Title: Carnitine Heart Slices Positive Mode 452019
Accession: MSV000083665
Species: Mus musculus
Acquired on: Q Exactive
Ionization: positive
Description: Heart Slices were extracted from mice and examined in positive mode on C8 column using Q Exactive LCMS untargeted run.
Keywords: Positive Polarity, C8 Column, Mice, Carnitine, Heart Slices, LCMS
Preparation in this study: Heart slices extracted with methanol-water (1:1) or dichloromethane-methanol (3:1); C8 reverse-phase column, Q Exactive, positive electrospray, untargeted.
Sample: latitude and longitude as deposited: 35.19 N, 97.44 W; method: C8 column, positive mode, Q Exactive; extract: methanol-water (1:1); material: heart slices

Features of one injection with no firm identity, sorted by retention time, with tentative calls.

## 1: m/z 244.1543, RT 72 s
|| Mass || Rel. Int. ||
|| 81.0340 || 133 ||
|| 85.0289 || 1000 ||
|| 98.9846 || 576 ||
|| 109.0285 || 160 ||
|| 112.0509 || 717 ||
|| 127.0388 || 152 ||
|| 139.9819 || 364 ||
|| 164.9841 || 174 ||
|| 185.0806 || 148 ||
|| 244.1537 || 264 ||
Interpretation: Ion formula probably C12H22NO4+.
Annotated peaks: 81.0340 = C5H5O+; 85.0289 = C4H5O2+; 109.0285 = C6H5O2+; 127.0388 = C6H7O3+; 185.0806 = C9H13O4+ (C3H9N lost); 244.1537 = C12H22NO4+ precursor

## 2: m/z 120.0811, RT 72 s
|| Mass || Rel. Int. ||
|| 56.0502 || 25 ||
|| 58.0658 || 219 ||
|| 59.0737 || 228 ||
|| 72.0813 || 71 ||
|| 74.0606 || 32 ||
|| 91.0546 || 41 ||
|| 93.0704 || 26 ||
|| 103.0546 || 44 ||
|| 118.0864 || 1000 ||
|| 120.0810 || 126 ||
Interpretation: Composition C8H10N+; not identified further. Much of the strong signal is not assigned to this ion.

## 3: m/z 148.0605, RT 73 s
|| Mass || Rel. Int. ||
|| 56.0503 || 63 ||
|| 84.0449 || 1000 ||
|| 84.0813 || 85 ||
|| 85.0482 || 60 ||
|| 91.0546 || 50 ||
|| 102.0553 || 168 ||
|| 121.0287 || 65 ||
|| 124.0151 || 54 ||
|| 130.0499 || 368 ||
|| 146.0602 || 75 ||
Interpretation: Likely glutamic acid, NC(CCC(=O)O)C(=O)O (C5H9NO4, [M+H]+). Likely class: Carboxylic acids and derivatives.
Ranked candidates for C5H9NO4 [M+H]+: glutamic acid, NC(CCC(=O)O)C(=O)O 90%; other 10%
Annotated peaks: 56.0503 = C3H6N+ (C2H4O4 lost); 84.0449 = C4H6NO+ (CH2O2 + H2O lost); 102.0553 = C4H8NO2+ (CH2O2 lost); 130.0499 = C5H8NO3+ (H2O lost)

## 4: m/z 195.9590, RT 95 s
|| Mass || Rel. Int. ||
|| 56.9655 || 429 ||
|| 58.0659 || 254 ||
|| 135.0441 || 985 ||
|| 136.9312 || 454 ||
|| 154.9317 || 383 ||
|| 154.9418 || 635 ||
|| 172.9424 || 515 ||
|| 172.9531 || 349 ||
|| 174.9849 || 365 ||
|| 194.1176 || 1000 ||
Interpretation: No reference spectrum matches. No formula scored well.

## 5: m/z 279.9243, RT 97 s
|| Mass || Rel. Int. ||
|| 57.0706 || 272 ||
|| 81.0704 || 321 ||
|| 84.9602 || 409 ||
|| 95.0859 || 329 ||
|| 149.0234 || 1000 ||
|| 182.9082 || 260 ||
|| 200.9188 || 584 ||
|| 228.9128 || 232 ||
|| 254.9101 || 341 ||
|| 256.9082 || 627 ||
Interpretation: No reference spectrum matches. No formula scored well. By mass alone: 57.0706 C4H9+.

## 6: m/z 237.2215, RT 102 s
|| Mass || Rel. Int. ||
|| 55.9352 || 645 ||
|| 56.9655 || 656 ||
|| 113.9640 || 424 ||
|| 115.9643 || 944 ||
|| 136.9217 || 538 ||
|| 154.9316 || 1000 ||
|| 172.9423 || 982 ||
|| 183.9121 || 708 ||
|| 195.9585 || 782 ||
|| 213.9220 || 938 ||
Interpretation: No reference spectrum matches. No formula scored well.

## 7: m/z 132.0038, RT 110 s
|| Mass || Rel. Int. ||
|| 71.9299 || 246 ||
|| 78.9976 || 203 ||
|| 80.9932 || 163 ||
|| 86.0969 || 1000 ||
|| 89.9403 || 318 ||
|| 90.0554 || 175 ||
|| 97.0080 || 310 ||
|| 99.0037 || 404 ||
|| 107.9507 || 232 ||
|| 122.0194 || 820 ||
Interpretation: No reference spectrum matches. No formula scored well.

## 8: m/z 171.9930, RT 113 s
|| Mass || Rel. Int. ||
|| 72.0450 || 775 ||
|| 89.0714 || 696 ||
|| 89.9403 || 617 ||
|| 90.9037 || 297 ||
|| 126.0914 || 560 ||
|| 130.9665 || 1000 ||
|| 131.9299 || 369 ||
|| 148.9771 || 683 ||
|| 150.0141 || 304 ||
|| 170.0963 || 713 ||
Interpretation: Likely inorganic or metal-containing ion. This scan alone may not settle the call.

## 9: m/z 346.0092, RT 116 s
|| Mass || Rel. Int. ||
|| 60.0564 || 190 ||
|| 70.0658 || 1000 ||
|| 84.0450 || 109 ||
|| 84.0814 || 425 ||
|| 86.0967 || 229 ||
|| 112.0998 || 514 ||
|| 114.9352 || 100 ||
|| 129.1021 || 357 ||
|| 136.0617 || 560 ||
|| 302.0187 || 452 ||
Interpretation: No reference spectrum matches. No formula scored well. By mass alone: 86.0967 C5H12N+, 84.0814 C5H10N+, 84.0450 C4H6NO+, 70.0658 C4H8N+. Possible markers: 86.0967 (leucine or isoleucine immonium), 84.0814 (lysine or pipecolate immonium), 70.0658 (proline immonium).

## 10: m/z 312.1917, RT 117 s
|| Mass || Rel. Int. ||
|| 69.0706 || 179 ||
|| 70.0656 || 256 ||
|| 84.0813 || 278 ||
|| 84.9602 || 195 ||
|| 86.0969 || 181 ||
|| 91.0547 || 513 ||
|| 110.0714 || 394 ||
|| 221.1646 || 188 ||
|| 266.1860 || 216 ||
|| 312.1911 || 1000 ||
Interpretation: Likely formula C15H25N3O4 ([M+H]+, ion C15H26N3O4+). This scan alone may not settle the call.
Annotated peaks: 69.0706 = C5H9+; 70.0656 = C4H8N+; 84.0813 = C5H10N+; 86.0969 = C5H12N+; 91.0547 = C7H7+; 110.0714 = C5H8N3+; 221.1646 = C13H21N2O+ (C2H5NO3 lost); 266.1860 = C14H24N3O2+ (CH2O2 lost); 312.1911 = C15H26N3O4+ precursor

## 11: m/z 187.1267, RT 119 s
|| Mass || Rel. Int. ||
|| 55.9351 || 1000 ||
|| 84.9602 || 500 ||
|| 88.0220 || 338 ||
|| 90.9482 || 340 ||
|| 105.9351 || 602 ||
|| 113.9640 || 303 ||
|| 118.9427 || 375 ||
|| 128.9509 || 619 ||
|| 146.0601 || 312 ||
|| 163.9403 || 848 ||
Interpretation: Ion formula probably C9H19N2S+. The call may need more than this one scan. Much of the strong signal is not assigned to this ion.

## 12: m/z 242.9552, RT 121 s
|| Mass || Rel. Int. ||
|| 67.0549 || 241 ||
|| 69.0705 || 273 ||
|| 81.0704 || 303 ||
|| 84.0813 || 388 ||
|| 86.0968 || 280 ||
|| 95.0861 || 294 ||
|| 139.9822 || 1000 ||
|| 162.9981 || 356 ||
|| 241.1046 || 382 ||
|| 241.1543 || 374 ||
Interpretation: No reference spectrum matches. No formula scored well. Losses from the precursor: SO3 to 162.9981.

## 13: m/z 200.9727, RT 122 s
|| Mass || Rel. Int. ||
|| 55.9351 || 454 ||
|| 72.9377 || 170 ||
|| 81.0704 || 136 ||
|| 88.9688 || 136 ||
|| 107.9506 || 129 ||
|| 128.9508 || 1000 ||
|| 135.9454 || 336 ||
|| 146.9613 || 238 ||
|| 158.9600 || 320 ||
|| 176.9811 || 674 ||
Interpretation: Likely inorganic or metal-containing ion.

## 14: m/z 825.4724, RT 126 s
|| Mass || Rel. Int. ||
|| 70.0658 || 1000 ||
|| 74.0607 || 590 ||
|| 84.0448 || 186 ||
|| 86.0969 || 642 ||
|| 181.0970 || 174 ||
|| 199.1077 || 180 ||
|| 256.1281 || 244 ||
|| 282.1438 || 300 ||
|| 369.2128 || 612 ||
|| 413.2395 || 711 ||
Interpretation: Possibly a dimer of the ion at 413.2395. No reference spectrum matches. No formula scored well. By mass alone: 86.0969 C5H12N+, 84.0448 C4H6NO+, 74.0607 C3H8NO+, 70.0658 C4H8N+. Possible markers: 86.0969 (leucine or isoleucine immonium), 84.0448 (glutamate or glutamine fragment), 70.0658 (proline immonium).

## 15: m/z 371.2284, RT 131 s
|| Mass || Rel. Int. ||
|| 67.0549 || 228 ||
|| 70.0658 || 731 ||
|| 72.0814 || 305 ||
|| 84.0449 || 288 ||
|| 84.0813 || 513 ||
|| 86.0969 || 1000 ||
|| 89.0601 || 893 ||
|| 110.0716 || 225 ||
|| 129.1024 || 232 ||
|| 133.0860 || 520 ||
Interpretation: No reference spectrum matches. Ranked ion formulas (unconfirmed): C17H31N4O5+ (100% of fragment height). By mass alone: 110.0716 C5H8N3+, 89.0601 C4H9O2+, 86.0969 C5H12N+, 84.0813 C5H10N+, 84.0449 C4H6NO+, 72.0814 C4H10N+, 70.0658 C4H8N+, 67.0549 C5H7+. Possible markers: 110.0716 (histidine immonium), 89.0601 (polyethylene glycol unit), 84.0813 (lysine or pipecolate immonium).

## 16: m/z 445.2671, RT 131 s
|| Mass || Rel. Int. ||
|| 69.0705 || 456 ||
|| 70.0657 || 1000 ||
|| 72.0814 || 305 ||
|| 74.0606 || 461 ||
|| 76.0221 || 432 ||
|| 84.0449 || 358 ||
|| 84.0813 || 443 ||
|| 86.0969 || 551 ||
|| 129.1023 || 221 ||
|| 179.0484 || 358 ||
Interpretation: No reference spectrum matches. No formula scored well. By mass alone: 86.0969 C5H12N+, 84.0813 C5H10N+, 84.0449 C4H6NO+, 74.0606 C3H8NO+, 72.0814 C4H10N+, 70.0657 C4H8N+, 69.0705 C5H9+. Possible markers: 84.0813 (lysine or pipecolate immonium), 84.0449 (glutamate or glutamine fragment), 70.0657 (proline immonium).

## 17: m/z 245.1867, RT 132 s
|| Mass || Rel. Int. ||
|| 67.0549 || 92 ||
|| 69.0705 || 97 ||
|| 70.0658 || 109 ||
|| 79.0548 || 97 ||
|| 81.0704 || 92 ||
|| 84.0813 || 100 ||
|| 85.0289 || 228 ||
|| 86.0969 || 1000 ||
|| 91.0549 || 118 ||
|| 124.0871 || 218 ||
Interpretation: Likely formula C12H24N2O3 ([M+H]+, ion C12H25N2O3+). This scan alone may not settle the call.
Annotated peaks: 67.0549 = C5H7+; 69.0705 = C5H9+; 70.0658 = C4H8N+; 79.0548 = C6H7+; 81.0704 = C6H9+; 84.0813 = C5H10N+; 85.0289 = C4H5O2+; 86.0969 = C5H12N+; 91.0549 = C7H7+

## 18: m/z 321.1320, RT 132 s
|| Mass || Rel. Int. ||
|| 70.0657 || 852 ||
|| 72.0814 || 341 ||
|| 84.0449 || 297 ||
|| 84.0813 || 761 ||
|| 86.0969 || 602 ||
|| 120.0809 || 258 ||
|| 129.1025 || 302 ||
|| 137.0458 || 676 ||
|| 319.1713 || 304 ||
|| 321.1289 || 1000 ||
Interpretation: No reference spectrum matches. No formula scored well. By mass alone: 120.0809 C8H10N+, 86.0969 C5H12N+, 84.0813 C5H10N+, 84.0449 C4H6NO+, 72.0814 C4H10N+, 70.0657 C4H8N+. Possible markers: 120.0809 (phenylalanine immonium), 84.0813 (lysine or pipecolate immonium), 84.0449 (glutamate or glutamine fragment).

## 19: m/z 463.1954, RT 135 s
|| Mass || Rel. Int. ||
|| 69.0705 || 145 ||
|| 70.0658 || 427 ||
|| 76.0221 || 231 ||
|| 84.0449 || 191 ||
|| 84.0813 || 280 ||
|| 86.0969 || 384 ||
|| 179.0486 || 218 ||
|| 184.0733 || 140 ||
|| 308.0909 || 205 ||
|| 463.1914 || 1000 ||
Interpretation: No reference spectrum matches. Ranked ion formulas (unconfirmed): C18H32N4O8P+ (91% of fragment height). By mass alone: 86.0969 C5H12N+, 84.0813 C5H10N+, 84.0449 C4H6NO+, 70.0658 C4H8N+, 69.0705 C5H9+. Possible markers: 84.0813 (lysine or pipecolate immonium), 84.0449 (glutamate or glutamine fragment), 70.0658 (proline immonium).

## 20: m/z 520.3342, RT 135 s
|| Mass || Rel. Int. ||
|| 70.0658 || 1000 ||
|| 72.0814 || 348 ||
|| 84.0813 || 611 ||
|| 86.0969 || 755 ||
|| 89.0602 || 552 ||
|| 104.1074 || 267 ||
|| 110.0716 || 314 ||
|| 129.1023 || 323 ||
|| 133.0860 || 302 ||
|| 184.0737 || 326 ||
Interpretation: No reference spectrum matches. Ranked ion formulas (unconfirmed): C23H46N5O8+ (97% of fragment height). By mass alone: 110.0716 C5H8N3+, 104.1074 C5H14NO+, 89.0602 C4H9O2+, 86.0969 C5H12N+, 84.0813 C5H10N+, 72.0814 C4H10N+, 70.0658 C4H8N+. Possible markers: 110.0716 (histidine immonium), 104.1074 (choline), 89.0602 (polyethylene glycol unit).

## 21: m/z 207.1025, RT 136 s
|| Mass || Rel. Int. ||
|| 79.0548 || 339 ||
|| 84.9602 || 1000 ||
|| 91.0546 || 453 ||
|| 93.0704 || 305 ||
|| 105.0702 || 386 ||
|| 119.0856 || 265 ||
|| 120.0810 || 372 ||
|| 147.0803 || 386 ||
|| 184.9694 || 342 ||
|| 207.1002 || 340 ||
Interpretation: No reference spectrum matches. No formula scored well. By mass alone: 119.0856 C9H11+, 105.0702 C8H9+, 93.0704 C7H9+, 91.0546 C7H7+, 79.0548 C6H7+. Possible markers: 91.0546 (benzyl or tropylium).

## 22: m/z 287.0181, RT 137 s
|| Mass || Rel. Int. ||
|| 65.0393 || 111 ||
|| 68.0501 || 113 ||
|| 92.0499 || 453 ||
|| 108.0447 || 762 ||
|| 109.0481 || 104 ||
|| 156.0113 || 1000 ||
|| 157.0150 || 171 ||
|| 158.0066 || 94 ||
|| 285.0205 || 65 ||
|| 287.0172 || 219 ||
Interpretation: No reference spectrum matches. No formula scored well. By mass alone: 108.0447 C6H6NO+, 68.0501 C4H6N+, 65.0393 C5H5+.

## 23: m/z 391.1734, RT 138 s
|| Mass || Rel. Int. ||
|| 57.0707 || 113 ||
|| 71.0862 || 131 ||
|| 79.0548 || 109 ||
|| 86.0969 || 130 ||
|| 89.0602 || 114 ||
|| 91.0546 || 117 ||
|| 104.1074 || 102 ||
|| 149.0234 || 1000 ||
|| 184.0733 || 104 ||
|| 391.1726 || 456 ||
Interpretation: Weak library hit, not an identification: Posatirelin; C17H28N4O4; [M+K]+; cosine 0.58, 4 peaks. No formula scored well. By mass alone: 104.1074 C5H14NO+, 91.0546 C7H7+, 89.0602 C4H9O2+, 86.0969 C5H12N+, 79.0548 C6H7+, 71.0862 C5H11+, 57.0707 C4H9+.

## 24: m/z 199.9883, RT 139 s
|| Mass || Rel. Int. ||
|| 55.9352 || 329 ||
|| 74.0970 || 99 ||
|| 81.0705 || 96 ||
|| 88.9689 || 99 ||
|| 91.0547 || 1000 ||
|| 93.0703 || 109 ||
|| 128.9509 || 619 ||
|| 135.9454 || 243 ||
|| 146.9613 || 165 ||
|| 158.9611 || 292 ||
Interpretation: Reads as iron adduct ion (FeC5H8N2O3+).

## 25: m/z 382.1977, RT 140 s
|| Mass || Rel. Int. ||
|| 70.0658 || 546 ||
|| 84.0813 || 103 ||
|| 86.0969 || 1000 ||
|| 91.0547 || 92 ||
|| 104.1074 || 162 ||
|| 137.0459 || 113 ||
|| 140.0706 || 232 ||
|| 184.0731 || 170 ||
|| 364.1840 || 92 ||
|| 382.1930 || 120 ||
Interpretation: Ion formula probably C18H28N3O6+. The call may need more than this one scan.
Annotated peaks: 70.0658 = C4H8N+; 84.0813 = C5H10N+; 86.0969 = C5H12N+; 91.0547 = C7H7+; 104.1074 = C5H14NO+; 140.0706 = C7H10NO2+; 184.0731 = C7H10N3O3+

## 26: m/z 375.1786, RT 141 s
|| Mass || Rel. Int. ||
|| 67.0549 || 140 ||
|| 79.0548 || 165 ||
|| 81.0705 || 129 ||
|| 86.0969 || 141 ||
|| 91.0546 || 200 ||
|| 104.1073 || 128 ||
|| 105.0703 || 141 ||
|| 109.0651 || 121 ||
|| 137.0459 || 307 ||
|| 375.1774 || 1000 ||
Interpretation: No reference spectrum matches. No formula scored well. By mass alone: 109.0651 C7H9O+, 105.0703 C8H9+, 104.1073 C5H14NO+, 91.0546 C7H7+, 86.0969 C5H12N+, 81.0705 C6H9+, 79.0548 C6H7+, 67.0549 C5H7+. Possible markers: 104.1073 (choline), 91.0546 (benzyl or tropylium).

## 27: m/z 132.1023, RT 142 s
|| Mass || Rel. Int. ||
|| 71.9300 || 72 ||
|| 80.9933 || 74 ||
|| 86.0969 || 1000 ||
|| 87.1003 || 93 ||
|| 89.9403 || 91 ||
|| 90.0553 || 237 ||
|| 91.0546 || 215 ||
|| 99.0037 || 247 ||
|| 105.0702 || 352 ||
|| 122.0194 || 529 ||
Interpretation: Likely formula C6H13NO2 ([M+H]+, ion C6H14NO2+).

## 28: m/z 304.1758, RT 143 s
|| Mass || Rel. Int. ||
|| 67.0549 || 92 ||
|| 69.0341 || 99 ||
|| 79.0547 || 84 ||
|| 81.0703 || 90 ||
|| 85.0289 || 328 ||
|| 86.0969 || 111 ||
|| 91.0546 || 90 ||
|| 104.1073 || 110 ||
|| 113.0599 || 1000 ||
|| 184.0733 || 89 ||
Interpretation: Likely formula C14H22O6 ([M+NH4]+, ion C14H26NO6+).
Ranked candidates for C14H22O6 [M+NH4]+: C=C(C)C(=O)OCCOCCOCCOC(=O)C(=C)C 46%; C=C(COCCOCC(=C)C(=O)OCC)C(=O)OCC 4%; other 50%
Annotated peaks: 67.0549 = C5H7+; 69.0341 = C4H5O+; 79.0547 = C6H7+; 81.0703 = C6H9+; 85.0289 = C4H5O2+; 91.0546 = C7H7+; 113.0599 = C6H9O2+

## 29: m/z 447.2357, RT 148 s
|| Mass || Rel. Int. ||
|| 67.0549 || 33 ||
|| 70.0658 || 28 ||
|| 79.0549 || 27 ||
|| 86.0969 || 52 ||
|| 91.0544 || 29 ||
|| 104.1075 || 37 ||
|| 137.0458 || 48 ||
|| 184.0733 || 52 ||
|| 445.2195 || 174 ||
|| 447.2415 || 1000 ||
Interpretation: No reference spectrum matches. No formula scored well. By mass alone: 104.1075 C5H14NO+, 91.0544 C7H7+, 86.0969 C5H12N+, 79.0549 C6H7+, 70.0658 C4H8N+, 67.0549 C5H7+. Possible markers: 104.1075 (choline), 91.0544 (benzyl or tropylium), 70.0658 (proline immonium).

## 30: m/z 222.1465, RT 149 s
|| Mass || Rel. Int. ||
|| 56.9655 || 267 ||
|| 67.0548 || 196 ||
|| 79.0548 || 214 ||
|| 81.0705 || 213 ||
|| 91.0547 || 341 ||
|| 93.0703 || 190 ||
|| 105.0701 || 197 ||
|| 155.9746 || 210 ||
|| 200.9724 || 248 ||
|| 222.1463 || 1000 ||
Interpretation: Ion formula probably C11H21NNaO2+. This ion alone may not settle the call.
Annotated peaks: 67.0548 = C5H7+; 79.0548 = C6H7+; 81.0705 = C6H9+; 91.0547 = C7H7+; 93.0703 = C7H9+; 105.0701 = C8H9+; 222.1463 = C11H21NNaO2+ precursor

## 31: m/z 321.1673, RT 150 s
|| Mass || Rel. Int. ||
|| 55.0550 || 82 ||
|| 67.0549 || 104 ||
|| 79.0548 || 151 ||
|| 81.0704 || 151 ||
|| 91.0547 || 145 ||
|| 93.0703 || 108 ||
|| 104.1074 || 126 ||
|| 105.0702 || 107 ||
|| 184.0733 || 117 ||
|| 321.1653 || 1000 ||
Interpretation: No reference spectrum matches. No formula scored well. By mass alone: 105.0702 C8H9+, 104.1074 C5H14NO+, 93.0703 C7H9+, 91.0547 C7H7+, 81.0704 C6H9+, 79.0548 C6H7+, 67.0549 C5H7+, 55.0550 C4H7+. Possible markers: 104.1074 (choline), 91.0547 (benzyl or tropylium).

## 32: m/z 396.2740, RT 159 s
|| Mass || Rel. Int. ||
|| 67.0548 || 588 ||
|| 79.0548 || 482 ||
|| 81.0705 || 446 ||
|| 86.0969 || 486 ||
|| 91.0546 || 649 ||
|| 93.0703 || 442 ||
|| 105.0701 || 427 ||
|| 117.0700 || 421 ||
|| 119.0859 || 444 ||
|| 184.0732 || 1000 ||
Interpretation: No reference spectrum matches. No formula scored well. By mass alone: 119.0859 C9H11+, 117.0700 C9H9+, 105.0701 C8H9+, 93.0703 C7H9+, 91.0546 C7H7+, 86.0969 C5H12N+, 81.0705 C6H9+, 79.0548 C6H7+, 67.0548 C5H7+. Possible markers: 91.0546 (benzyl or tropylium).

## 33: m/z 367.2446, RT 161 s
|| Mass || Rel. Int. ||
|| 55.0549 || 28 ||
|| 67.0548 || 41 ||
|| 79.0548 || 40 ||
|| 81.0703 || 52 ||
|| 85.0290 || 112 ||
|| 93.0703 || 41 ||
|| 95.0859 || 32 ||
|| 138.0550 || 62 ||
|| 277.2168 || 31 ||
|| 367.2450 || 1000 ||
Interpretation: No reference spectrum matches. No formula scored well. By mass alone: 95.0859 C7H11+, 93.0703 C7H9+, 85.0290 C4H5O2+, 81.0703 C6H9+, 79.0548 C6H7+, 67.0548 C5H7+, 55.0549 C4H7+.

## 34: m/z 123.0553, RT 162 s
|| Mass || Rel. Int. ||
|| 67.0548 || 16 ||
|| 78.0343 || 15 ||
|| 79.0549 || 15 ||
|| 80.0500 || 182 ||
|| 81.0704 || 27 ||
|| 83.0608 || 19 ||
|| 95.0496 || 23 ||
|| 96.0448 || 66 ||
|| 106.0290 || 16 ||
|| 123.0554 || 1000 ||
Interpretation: [M+H]+ of C6H6N2O; a weak lead is Nicotinamide, NC(=O)c1cccnc1 or something close to it.
Ranked candidates for C6H6N2O [M+H]+: Nicotinamide, NC(=O)c1cccnc1 41%; other 59%
Annotated peaks: 67.0548 = C5H7+ (CN2O lost); 78.0343 = C5H4N+ (CH3NO lost); 80.0500 = C5H6N+ (HNCO lost); 96.0448 = C5H6NO+ (HCN lost); 106.0290 = C6H4NO+ (NH3 lost); 123.0554 = C6H7N2O+ precursor
